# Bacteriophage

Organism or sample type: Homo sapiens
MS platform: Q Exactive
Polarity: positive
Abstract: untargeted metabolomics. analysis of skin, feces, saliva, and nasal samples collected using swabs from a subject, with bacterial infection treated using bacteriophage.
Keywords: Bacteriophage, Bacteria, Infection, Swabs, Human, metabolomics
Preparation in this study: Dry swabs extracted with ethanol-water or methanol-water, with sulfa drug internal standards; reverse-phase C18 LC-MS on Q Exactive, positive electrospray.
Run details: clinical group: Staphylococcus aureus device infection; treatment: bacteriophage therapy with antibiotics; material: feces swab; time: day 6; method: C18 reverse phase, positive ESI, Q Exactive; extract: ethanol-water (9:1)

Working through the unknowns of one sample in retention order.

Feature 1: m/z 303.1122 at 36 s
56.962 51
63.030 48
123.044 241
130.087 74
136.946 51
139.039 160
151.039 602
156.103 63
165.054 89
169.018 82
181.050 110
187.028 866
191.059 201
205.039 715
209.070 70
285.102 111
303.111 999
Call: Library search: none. No confident formula. Losses from the precursor: H2O to 285.102. Low-mass fragments fit 156.103 C8H14NO2+, 139.039 C7H7O3+, 130.087 C6H12NO2+, 123.044 C7H7O2+.

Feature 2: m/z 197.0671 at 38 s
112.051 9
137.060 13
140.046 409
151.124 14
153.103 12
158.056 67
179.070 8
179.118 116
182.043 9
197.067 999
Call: Tentatively 1,7-dimethyluric acid, Cn1c(=O)[nH]c2[nH]c(=O)n(C)c2c1=O (C7H8N4O3, [M+H]+). Likely class: Imidazopyrimidines. (p = 0.52).
Peaks:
  140.046: C5H6N3O2+ loss of C2H3NO
  158.056: C5H8N3O3+ loss of C2HN
  197.067: C7H9N4O3+ precursor
Ranked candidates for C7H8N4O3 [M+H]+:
  1,7-dimethyluric acid, Cn1c(=O)[nH]c2[nH]c(=O)n(C)c2c1=O 52%
  1,9-dimethyluric acid, Cn1c(=O)[nH]c2c([nH]c(=O)n2C)c1=O 5%
  1,3-dimethyluric acid, Cn1c(=O)c2[nH]c(=O)[nH]c2n(C)c1=O 3%
  none of these 40%

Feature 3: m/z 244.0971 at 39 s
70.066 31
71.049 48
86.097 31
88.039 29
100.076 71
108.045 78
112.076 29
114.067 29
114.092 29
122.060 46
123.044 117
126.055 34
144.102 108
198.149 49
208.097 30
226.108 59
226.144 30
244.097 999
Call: Tentative composition C14H14NO3+.

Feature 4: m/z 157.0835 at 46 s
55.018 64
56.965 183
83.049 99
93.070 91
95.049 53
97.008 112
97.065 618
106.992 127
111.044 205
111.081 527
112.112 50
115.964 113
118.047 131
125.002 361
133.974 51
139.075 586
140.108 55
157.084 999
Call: Tentative composition C6H14NaO3+. The call may need more than this one scan.

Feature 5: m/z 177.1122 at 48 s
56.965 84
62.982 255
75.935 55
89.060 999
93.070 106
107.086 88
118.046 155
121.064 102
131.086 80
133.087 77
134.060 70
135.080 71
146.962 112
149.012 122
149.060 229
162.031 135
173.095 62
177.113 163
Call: The ion is C8H17O4+.

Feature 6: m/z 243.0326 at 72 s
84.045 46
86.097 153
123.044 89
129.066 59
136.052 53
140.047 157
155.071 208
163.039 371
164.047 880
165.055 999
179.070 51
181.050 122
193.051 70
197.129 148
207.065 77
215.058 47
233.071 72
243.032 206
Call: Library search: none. No confident formula. Low-mass fragments fit 155.071 C8H11O3+, 123.044 C7H7O2+.

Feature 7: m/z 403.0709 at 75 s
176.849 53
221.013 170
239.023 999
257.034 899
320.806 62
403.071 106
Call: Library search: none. Formula candidates: C16H21O8P2+, score 0.16.

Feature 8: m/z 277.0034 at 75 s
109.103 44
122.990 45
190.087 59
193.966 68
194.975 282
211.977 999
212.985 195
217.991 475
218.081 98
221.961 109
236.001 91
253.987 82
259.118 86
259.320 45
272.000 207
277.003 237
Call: Likely inorganic or metal-containing ion. (p = 0.80)

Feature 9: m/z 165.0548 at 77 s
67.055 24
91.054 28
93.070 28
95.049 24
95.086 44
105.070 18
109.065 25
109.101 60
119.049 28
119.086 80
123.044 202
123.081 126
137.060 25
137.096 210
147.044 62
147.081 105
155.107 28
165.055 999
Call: Tentative composition C9H9O3+.

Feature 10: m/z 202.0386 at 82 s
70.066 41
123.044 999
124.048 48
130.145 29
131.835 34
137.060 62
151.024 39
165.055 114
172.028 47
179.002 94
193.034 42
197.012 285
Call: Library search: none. No confident formula. Low-mass fragments fit 137.060 C8H9O2+, 123.044 C7H7O2+.

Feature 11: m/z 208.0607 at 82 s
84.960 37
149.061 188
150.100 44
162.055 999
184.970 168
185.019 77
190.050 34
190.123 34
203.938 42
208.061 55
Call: C10H10NO4+; most likely C10H9NO4 as [M+H]+. No structure assigned. (p = 0.88).
Peaks:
  149.061: C9H9O2+ loss of CHNO2
  162.055: C9H8NO2+ loss of CH2O2
  208.061: C10H10NO4+ precursor

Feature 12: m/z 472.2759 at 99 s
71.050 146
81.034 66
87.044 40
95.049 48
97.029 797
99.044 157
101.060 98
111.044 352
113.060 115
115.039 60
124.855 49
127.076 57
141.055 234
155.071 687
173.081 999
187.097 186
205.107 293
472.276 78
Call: [M+NH4]+ of C20H38O11; a weak lead is COCC1OC(OC2C(OC)OC(COC)C(OC)C2OC)C(OC)C(OC)C1OC or something close to it. Likely class: Organooxygen compounds. (p = 0.51).
Peaks:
  71.050: C4H7O+
  81.034: C5H5O+
  95.049: C6H7O+
  97.029: C5H5O2+
  99.044: C5H7O2+
  101.060: C5H9O2+
  111.044: C6H7O2+
  113.060: C6H9O2+
  115.039: C5H7O3+
  127.076: C7H11O2+
  141.055: C7H9O3+
  155.071: C8H11O3+
  173.081: C8H13O4+
  187.097: C9H15O4+
  205.107: C9H17O5+
  472.276: C20H42NO11+ precursor
Ranked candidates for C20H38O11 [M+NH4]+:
  COCC1OC(OC2(COC)OC(COC)C(OC)C2OC)C(OC)C(OC)C1OC 9%
  Methyl cellulose, COCC1OC(OC2C(COC)OC(OC)C(OC)C2OC)C(OC)C(OC)C1OC 9%
  COCC1OC(OC2C(OC)OC(COC)C(OC)C2OC)C(OC)C(OC)C1OC 4%
  COCC1OC(OCC2OC(COC)(OC)C(OC)C2OC)C(OC)C(OC)C1OC 3%
  none of these 75%

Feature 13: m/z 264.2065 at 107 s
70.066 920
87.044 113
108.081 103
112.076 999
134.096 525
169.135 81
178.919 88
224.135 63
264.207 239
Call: C15H26N3O+; most likely C15H25N3O as [M+H]+. No structure assigned. (p = 0.72).
Peaks:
  70.066: C4H8N+ loss of C11H18N2O
  108.081: C7H10N+ loss of C8H16N2O
  112.076: C6H10NO+ loss of C9H16N2
  134.096: C9H12N+ loss of C6H14N2O
  169.135: C9H17N2O+ loss of C6H9N
  264.207: C15H26N3O+ precursor

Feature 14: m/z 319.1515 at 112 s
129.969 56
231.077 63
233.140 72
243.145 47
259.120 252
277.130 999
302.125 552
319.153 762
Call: Tentative composition C14H19N6O3+. (p = 0.77).
Peaks:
  231.077: C12H11N2O3+ loss of C2H8N4
  233.140: C12H17N4O+ loss of C2H2N2O2
  259.120: C13H15N4O2+ loss of CH4N2O
  277.130: C13H17N4O3+ loss of CH2N2
  302.125: C14H16N5O3+ loss of NH3
  319.153: C14H19N6O3+ precursor

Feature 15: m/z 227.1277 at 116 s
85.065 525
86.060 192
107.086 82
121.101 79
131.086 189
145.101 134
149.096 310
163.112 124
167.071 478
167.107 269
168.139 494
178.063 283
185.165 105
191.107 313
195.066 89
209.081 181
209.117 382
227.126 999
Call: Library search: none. No confident formula. Losses from the precursor: H2O to 209.117, 2 H2O to 191.107, C2H4O2 to 167.107, CH2O2 + H2O to 163.112. Low-mass fragments fit 167.107 C10H15O2+, 167.071 C9H11O3+, 163.112 C11H15O+, 149.096 C10H13O+, 121.101 C9H13+, 107.086 C8H11+, 85.065 C5H9O+.

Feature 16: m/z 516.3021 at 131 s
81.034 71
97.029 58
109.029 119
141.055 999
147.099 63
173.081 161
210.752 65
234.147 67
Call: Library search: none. No confident formula. Low-mass fragments fit 173.081 C8H13O4+, 141.055 C7H9O3+, 109.029 C6H5O2+, 97.029 C5H5O2+, 81.034 C5H5O+.

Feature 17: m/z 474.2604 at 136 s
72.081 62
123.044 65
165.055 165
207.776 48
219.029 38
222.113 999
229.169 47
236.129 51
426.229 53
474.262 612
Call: Likely Di-dihydrocaffeoyl spermidine, O=C(CCc1ccc(O)c(O)c1)NCCCCNCCCNC(=O)CCc1ccc(O)c(O)c1 (C25H35N3O6, [M+H]+). Likely class: Phenols. (p = 0.81).
Peaks:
  72.081: C4H10N+
  123.044: C7H7O2+ from *Cc1ccc(O)c(O)c1
  165.055: C9H9O3+ from *C(=O)CCc1ccc(O)c(O)c1
  222.113: C12H16NO3+ from *CCCNC(=O)CCc1ccc(O)c(O)c1
  229.169: C15H21N2+
  236.129: C13H18NO3+ from *CCCCNC(=O)CCc1ccc(O)c(O)c1
  474.262: C25H36N3O6+ precursor
Ranked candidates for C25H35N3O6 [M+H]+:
  Di-dihydrocaffeoyl spermidine, O=C(CCc1ccc(O)c(O)c1)NCCCCNCCCNC(=O)CCc1ccc(O)c(O)c1 81%
  NCCCCN(CCCNC(=O)CCc1ccc(O)c(O)c1)C(=O)CCc1ccc(O)c(O)c1 6%
  NCCCNCCCCN(C(=O)CCc1ccc(O)c(O)c1)C(=O)CCc1ccc(O)c(O)c1 3%
  NCCCN(CCCCNC(=O)CCc1ccc(O)c(O)c1)C(=O)CCc1ccc(O)c(O)c1 3%
  none of these 7%

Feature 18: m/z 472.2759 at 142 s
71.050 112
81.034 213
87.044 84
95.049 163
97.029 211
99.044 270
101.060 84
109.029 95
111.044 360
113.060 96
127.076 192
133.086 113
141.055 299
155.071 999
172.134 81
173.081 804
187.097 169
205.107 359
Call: [M+NH4]+ of C20H38O11; a weak lead is COCC1OC(OC2C(OC)OC(COC)C(OC)C2OC)C(OC)C(OC)C1OC or something close to it. Likely class: Organooxygen compounds. (p = 0.51).
Peaks:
  71.050: C4H7O+
  81.034: C5H5O+
  87.044: C4H7O2+
  95.049: C6H7O+
  97.029: C5H5O2+
  99.044: C5H7O2+
  101.060: C5H9O2+
  109.029: C6H5O2+
  111.044: C6H7O2+
  113.060: C6H9O2+
  127.076: C7H11O2+
  133.086: C6H13O3+
  141.055: C7H9O3+
  155.071: C8H11O3+
  172.134: C9H18NO2+
  173.081: C8H13O4+
  187.097: C9H15O4+
  205.107: C9H17O5+
Ranked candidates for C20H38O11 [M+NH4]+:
  COCC1OC(OC2(COC)OC(COC)C(OC)C2OC)C(OC)C(OC)C1OC 9%
  Methyl cellulose, COCC1OC(OC2C(COC)OC(OC)C(OC)C2OC)C(OC)C(OC)C1OC 9%
  COCC1OC(OC2C(OC)OC(COC)C(OC)C2OC)C(OC)C(OC)C1OC 4%
  COCC1OC(OCC2OC(COC)(OC)C(OC)C2OC)C(OC)C(OC)C1OC 3%
  none of these 75%

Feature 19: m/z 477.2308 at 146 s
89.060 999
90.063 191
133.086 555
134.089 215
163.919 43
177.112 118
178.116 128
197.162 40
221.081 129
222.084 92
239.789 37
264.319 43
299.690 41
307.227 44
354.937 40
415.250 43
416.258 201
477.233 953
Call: C20H38NaO11+; most likely C20H38O11 as [M+Na]+. No structure assigned. Likely class: Organooxygen compounds. This ion alone may not settle the call. (p = 0.89).
Peaks:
  89.060: C4H9O2+
  133.086: C6H13O3+
  177.112: C8H17O4+
  221.081: C12H13O4+
  307.227: C19H31O3+ loss of CH7NaO8
  477.233: C20H38NaO11+ precursor

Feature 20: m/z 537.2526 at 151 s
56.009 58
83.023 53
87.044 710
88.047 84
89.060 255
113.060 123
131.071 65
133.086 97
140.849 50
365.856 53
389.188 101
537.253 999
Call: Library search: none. No confident formula. Low-mass fragments fit 133.086 C6H13O3+, 113.060 C6H9O2+, 89.060 C4H9O2+, 87.044 C4H7O2+. Often a marker: 89.060 (polyethylene glycol unit); isomers are possible.

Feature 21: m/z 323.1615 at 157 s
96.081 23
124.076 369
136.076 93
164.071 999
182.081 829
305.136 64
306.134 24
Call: Tentative composition C16H23N2O5+. (p = 0.51).
Peaks:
  124.076: C7H10NO+ loss of C9H13NO4
  136.076: C8H10NO+ loss of C8H13NO4
  164.071: C9H10NO2+ loss of C7H13NO3
  182.081: C9H12NO3+ loss of C7H11NO2

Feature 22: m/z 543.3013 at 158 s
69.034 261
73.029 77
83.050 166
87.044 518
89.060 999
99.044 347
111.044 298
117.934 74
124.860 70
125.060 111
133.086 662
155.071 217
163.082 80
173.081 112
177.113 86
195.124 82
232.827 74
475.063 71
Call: C24H47O13+; most likely C24H46O13 as [M+H]+. No structure assigned. (p = 0.90).
Peaks:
  69.034: C4H5O+
  73.029: C3H5O2+
  83.050: C5H7O+
  87.044: C4H7O2+
  89.060: C4H9O2+
  99.044: C5H7O2+
  111.044: C6H7O2+
  125.060: C7H9O2+
  133.086: C6H13O3+
  155.071: C8H11O3+
  173.081: C8H13O4+
  177.113: C8H17O4+
Ranked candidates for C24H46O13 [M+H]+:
  OCCOCCOCCOCCOCCOC1COC2C(OCCOCCOCCOCCO)COC12 (in silico) 9%
  O=C(O)CCCCC(=O)OCCOCCOCCOCCOCCOCCOCCOCCOCCO 4%
  none of these 87%

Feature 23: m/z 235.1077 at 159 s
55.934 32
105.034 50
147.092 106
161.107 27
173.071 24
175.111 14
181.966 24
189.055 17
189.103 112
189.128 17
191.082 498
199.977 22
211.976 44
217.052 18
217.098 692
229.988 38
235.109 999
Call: Tentatively 4-(2-hydroxyethyl)-6,7-dimethyl-1H-quinoxaline-2,3-dione, Cc1cc2[nH]c(=O)c(=O)n(CCO)c2cc1C (C12H14N2O3, [M+H]+). (p = 0.53).
Peaks:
  105.034: C7H5O+ loss of C5H10N2O2
  147.092: C9H11N2+ loss of C3H4O3
  189.103: C11H13N2O+ loss of CH2O2
  191.082: C10H11N2O2+ loss of C2H4O
  217.098: C12H13N2O2+ loss of H2O
  235.109: C12H15N2O3+ precursor
Ranked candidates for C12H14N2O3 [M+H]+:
  4-(2-hydroxyethyl)-6,7-dimethyl-1H-quinoxaline-2,3-dione, Cc1cc2[nH]c(=O)c(=O)n(CCO)c2cc1C 53%
  none of these 47%

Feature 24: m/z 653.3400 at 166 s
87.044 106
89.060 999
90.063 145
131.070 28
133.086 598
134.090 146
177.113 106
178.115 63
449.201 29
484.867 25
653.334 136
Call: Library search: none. Formula candidates: C30H53O15+, score 0.33. Low-mass fragments fit 133.086 C6H13O3+, 89.060 C4H9O2+, 87.044 C4H7O2+. Often a marker: 133.086 (polyethylene glycol unit), 89.060 (polyethylene glycol unit); isomers are possible.

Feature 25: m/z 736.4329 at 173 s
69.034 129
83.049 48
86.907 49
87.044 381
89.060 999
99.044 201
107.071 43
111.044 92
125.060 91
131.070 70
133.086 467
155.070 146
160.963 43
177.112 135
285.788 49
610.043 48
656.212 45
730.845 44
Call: C32H66NO17+; most likely C32H62O17 as [M+NH4]+. No structure assigned. (p = 0.85).
Peaks:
  69.034: C4H5O+
  83.049: C5H7O+
  87.044: C4H7O2+
  89.060: C4H9O2+
  99.044: C5H7O2+
  107.071: C4H11O3+
  111.044: C6H7O2+
  125.060: C7H9O2+
  131.070: C6H11O3+
  133.086: C6H13O3+
  155.070: C8H11O3+
  177.112: C8H17O4+
Ranked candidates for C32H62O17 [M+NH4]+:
  OCCOCCOCCOCCOCCOCCOCCOC1COC2C(OCCOCCOCCOCCOCCOCCO)COC12 (in silico) 12%
  none of these 88%
